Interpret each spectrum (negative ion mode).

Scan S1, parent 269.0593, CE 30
(182.0267 1.00) [C8H8NO2S- loss of C3H5NO2]
Result: Ion C11H13N2O4S-, likely [M-H]- of C11H14N2O4S; structure open. Class: Carboxylic acids and derivatives. Retention time: 7.7 min.
Ranked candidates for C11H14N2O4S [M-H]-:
  3-(Cystein-S-yl)paracetamol, CC(=O)Nc1ccc(O)c(SCC(N)C(=O)O)c1: 0.48
  Cc1ncc(CO)c(C2NC(C(=O)O)CS2)c1O: 0.04
  not listed: 0.48

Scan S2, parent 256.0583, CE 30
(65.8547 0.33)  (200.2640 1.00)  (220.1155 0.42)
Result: Ion formula C8H15ClNO6-; adduct and structure open. A better scan would help confirm this. Some main peaks are unassigned, so the spectrum may be mixed. Retention time: 7.6 min.

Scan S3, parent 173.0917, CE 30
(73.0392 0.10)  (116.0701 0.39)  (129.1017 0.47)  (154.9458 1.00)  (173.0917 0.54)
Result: Ion formula probably C7H13N2O3-. Retention time: 8.1 min.

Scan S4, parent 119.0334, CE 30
(59.0123 1.00) [C2H3O2- loss of C2H4O2]  (64.3294 0.16)  (66.2237 0.18)  (71.0122 0.90) [C3H3O2- loss of CH4O2]
Result: Ion formula C4H7O4-; adduct and structure open. Retention time: 8.0 min.

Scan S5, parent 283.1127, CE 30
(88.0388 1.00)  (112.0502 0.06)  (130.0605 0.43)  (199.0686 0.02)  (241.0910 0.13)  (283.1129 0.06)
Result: By mass alone: 88.0388 C3H6NO2-. Retention time: 8.2 min.

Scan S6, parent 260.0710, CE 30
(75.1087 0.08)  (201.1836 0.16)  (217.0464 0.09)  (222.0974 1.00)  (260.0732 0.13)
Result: Ion C8H17ClNO6-, likely [M+Cl]- of C8H17NO6; structure open. What was isolated is the M+2 isotope of that ion. Retention time: 7.4 min.

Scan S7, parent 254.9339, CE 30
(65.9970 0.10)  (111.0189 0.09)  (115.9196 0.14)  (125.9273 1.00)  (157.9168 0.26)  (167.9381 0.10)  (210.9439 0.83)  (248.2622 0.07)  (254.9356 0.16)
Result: Likely inorganic or metal-containing ion. Retention time: 7.5 min.

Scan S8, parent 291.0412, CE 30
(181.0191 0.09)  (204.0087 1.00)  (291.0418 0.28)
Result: [M+Na-2H]- of C11H14N2O4S; best candidate, uncertain: 3-(Cystein-S-yl)paracetamol, CC(=O)Nc1ccc(O)c(SCC(N)C(=O)O)c1. Class: Carboxylic acids and derivatives. This ion alone may not settle the call. Retention time: 7.7 min.

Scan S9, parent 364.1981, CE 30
(80.9965 0.03)  (81.0444 0.03)  (106.0386 0.03)  (108.0551 0.60) [C5H6N3-]  (114.0544 1.00) [C5H8NO2-]  (130.0857 0.04) [C6H12NO2-]  (179.8089 0.02)  (183.1492 0.03)  (188.1177 0.03)  (204.1117 0.03)  (205.1442 0.19) [C11H17N4-]  (206.1290 0.03)  (209.1288 0.02)  (227.1398 0.06)  (232.1085 0.22)  (233.1031 0.05)  (245.2587 0.02)  (249.1346 0.25)  (320.2085 0.05) [C16H26N5O2- loss of CO2]  (364.1977 0.66) [C17H26N5O4- precursor]
Result: Ion formula probably C17H26N5O4-. Retention time: 8.2 min.

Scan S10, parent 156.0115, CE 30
(111.0184 0.27)  (112.0220 1.00) [C5H6NS- loss of CO2]  (156.0123 0.02) [C6H6NO2S- precursor]
Result: Ion C6H6NO2S-, likely [M-H]- of C6H7NO2S; structure open. Retention time: 7.6 min.

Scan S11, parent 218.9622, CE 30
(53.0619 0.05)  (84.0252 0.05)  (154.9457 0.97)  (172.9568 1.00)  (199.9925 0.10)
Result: Mass differences fit CH2O2 to 172.9568, CH2O2 + H2O to 154.9457. Candidate ion formulas, none certain: C6H4ClN2O3S-, score 0.28. Retention time: 7.7 min.

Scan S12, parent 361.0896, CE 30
(52.9653 0.18)  (89.0227 0.40) [C3H5O3-]  (325.1118 1.00) [C12H21O10- loss of HCl]  (361.0894 0.85) [C12H22ClO10- precursor]
Result: Ion C12H22ClO10-, likely [M+Cl]- of C12H22O10; structure open. This ion alone may not settle the call. Retention time: 8.1 min.

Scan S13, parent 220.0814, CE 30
(59.0123 1.00) [C2H3O2-]  (71.0122 0.18) [C3H3O2-]  (77.0866 0.04)  (100.0387 0.37) [C4H6NO2-]  (101.0226 0.21) [C4H5O3-]
Result: [M-H]- of C8H15NO6; probably N-acetylglucosamine, CC(=O)NC1C(O)OC(CO)C(O)C1O or a near isomer. Class: Organooxygen compounds. Retention time: 7.3 min.
Ranked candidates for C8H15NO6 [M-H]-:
  N-Acetyl-D-Mannosamine, CC(=O)NC(C=O)C(O)C(O)C(O)CO: 0.30
  N-acetylglucosamine, CC(=O)NC1C(O)OC(CO)C(O)C1O: 0.12
  not listed: 0.58

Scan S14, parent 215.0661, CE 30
(59.0124 0.03)  (80.9617 0.03)  (82.0281 0.13) [C4H4NO-]  (128.0339 0.14) [C5H6NO3- loss of C3H5NO2]  (141.0653 0.66) [C6H9N2O2- loss of C2H2O3]  (153.0655 0.45) [C7H9N2O2- loss of CH2O3]  (171.0767 0.13) [C7H11N2O3- loss of CO2]  (185.0554 1.00) [C7H9N2O4- loss of CH2O]  (185.0838 0.03)  (215.0667 0.36) [C8H11N2O5- precursor]
Result: [M-H]- of C8H12N2O5; probably O=C1CCC(C(=O)NC(CO)C(=O)O)N1 or a near isomer. Class: Carboxylic acids and derivatives. The spectrum may be mixed. Retention time: 8.1 min.
Ranked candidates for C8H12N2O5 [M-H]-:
  O=C1CCC(C(=O)NC(CO)C(=O)O)N1: 0.71
  not listed: 0.29

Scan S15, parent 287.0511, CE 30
(111.0184 1.00) [C4H3N2O2-]
Result: Ion formula probably C10H11N2O8-. A better scan would help confirm this. Retention time: 8.2 min.

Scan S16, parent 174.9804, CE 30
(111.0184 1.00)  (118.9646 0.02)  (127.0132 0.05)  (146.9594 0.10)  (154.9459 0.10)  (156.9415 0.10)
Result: Candidate ion formulas, none certain: C4H3N2O4S-, score 0.67. Top candidate: [M-H]- of C4H4N2O4S. Assuming C4H3N2O4S-: assigned ions: 127.0132 C4H3N2O3-, 111.0184 C4H3N2O2-. Retention time: 7.4 min.

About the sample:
Organism or sample type: Homo sapiens
Acquired on: Thermo Q Exactive Plus Orbitrap
Sample metadata: method: HILIC, negative mode; material: jejunum lumen supernatant; time: time point 17; factor: Time point 17
Dataset: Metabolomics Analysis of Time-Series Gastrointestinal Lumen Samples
